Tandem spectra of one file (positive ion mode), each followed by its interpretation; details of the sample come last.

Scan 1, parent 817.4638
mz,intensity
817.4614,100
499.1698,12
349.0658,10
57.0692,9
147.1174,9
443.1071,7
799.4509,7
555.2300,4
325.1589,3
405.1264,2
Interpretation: Neutral losses: H2O to 799.4509. Small ions: 147.1174 C11H15+, 57.0692 C4H9+. No formula scored well. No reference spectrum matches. Observed at 10.9 min.

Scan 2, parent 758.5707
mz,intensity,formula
758.5695,100,C42H81NO8P+ (precursor)
184.0726,14,C5H15NO4P+
143.0927,1,
Interpretation: Best ion formula, uncertain: C42H81NO8P+. This scan alone may not settle the call. Confidence 0.82. Observed at 10.7 min.

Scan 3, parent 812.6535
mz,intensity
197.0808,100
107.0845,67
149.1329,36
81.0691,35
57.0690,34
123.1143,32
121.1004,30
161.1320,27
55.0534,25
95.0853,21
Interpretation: Small ions: 161.1320 C12H17+, 149.1329 C11H17+, 121.1004 C9H13+, 95.0853 C7H11+, 81.0691 C6H9+, 57.0690 C4H9+, 55.0534 C4H7+. No formula scored well. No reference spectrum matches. Observed at 12.0 min.

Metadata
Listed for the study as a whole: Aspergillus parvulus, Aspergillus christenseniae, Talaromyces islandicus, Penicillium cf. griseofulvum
MS platform: 6545 Q-TOF LC/MS
Data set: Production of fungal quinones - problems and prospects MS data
